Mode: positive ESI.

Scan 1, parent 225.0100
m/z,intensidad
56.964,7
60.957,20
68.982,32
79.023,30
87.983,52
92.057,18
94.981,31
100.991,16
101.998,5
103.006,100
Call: Reads as inorganic or metal-containing ion. This scan alone may not settle the call. Retention time: 52 s.

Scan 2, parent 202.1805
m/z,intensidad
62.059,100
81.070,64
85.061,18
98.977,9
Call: Assigned ions: 81.070 C6H9+, 62.059 C2H8NO+. C11H24NO2+; most likely C11H23NO2 as [M+H]+. No structure assigned. Retention time: 53 s.
Structure candidates for C11H23NO2 [M+H]+, most likely first: N-(2-hydroxyethyl)nonanamide, CCCCCCCCC(=O)NCCO 37% | 4-Hydroxy-1-(2-hydroxyethyl)-2,2,6,6-tetramethylpiperidine, CC1(C)CC(O)CC(C)(C)N1CCO 12% | N-(2-hydroxyethyl)-7-methyloctanamide, CC(C)CCCCCC(=O)NCCO 11% | something else 40%

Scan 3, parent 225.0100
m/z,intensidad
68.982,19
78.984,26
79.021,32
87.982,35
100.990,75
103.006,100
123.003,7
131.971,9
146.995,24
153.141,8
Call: Reads as inorganic or metal-containing ion. This scan alone may not settle the call. Retention time: 53 s.

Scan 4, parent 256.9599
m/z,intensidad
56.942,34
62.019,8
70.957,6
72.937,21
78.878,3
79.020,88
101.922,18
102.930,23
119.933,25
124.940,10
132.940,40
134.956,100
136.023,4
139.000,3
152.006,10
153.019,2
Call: Reads as inorganic or metal-containing ion. Retention time: 54 s.

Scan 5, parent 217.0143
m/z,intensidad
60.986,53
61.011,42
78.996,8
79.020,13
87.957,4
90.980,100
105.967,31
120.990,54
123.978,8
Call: Reads as inorganic or metal-containing ion. Retention time: 54 s.

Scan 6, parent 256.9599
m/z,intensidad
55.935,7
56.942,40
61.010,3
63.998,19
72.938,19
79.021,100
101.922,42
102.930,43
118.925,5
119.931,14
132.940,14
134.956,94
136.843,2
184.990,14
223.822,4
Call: Reads as inorganic or metal-containing ion. Retention time: 55 s.

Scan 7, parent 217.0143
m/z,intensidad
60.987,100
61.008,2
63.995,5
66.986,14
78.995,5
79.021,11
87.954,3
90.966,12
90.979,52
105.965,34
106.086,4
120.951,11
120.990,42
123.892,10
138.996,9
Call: Reads as inorganic or metal-containing ion. Retention time: 55 s.

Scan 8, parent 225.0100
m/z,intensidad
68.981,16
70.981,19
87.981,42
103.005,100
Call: Reads as inorganic or metal-containing ion. This scan alone may not settle the call. Retention time: 55 s.

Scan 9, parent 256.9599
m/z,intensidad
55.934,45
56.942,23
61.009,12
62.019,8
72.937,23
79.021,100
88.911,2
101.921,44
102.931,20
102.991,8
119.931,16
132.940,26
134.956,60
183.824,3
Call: Reads as inorganic or metal-containing ion. Retention time: 56 s.

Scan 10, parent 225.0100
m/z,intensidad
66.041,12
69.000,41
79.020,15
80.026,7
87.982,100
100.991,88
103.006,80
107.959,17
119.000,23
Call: Reads as inorganic or metal-containing ion. This scan alone may not settle the call. Retention time: 56 s.

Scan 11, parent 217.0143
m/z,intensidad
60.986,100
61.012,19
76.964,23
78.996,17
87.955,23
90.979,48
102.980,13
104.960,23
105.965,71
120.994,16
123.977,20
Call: Reads as inorganic or metal-containing ion. Retention time: 56 s.

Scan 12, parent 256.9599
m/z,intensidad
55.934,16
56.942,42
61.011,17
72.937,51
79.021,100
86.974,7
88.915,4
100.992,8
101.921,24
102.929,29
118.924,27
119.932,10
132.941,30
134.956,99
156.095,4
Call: Reads as inorganic or metal-containing ion. Retention time: 57 s.

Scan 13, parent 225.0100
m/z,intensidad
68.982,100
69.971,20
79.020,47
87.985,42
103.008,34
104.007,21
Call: Reads as inorganic or metal-containing ion. Retention time: 57 s.

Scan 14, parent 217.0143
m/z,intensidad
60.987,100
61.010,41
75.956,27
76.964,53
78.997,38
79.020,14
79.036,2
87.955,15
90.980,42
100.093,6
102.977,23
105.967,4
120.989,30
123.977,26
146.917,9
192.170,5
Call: Reads as inorganic or metal-containing ion. Retention time: 58 s.

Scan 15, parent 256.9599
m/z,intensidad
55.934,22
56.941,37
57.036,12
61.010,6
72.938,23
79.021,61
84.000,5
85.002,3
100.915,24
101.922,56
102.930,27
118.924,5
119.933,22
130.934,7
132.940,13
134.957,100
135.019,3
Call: Reads as inorganic or metal-containing ion. Retention time: 58 s.

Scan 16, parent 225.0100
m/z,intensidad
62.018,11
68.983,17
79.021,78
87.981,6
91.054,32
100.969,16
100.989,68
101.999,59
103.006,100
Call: Reads as inorganic or metal-containing ion. This scan alone may not settle the call. Retention time: 59 s.

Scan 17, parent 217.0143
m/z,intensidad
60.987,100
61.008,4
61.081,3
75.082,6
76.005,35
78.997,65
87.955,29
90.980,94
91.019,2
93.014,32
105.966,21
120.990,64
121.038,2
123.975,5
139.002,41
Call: Reads as inorganic or metal-containing ion. Retention time: 59 s.

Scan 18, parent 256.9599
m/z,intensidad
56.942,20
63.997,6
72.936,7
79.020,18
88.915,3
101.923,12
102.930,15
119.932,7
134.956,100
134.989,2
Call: Reads as inorganic or metal-containing ion. Retention time: 60 s.

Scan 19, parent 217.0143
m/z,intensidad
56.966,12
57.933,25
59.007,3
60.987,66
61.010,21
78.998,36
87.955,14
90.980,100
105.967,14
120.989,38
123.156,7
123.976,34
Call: Reads as inorganic or metal-containing ion. Retention time: 60 s.

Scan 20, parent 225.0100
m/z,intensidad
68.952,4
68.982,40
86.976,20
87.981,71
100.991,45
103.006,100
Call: Reads as inorganic or metal-containing ion. This scan alone may not settle the call. Retention time: 60 s.

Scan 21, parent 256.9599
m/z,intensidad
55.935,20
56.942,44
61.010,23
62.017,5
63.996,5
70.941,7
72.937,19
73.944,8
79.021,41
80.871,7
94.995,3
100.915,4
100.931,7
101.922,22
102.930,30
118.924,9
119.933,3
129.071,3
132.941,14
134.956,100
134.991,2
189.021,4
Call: Reads as inorganic or metal-containing ion. Retention time: 61 s.

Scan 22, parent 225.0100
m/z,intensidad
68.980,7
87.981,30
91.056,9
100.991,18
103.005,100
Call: Reads as inorganic or metal-containing ion. This scan alone may not settle the call. Retention time: 61 s.

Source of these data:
Sample origin: Austrobuxus carunculatus
Preparation in this study: Fruit extracted with ethyl acetate; Agilent 6540 Q-TOF LC-MS/MS, DDA, positive ionisation.
Method: Agilent 6540 Q-TOF, DDA, positive mode
Material: fruit
Extract: ethyl acetate
Dataset: Austrobuxus carunculatus submission
Keywords: Plant, Austrobuxus, Natural Product, Picrodendraceae
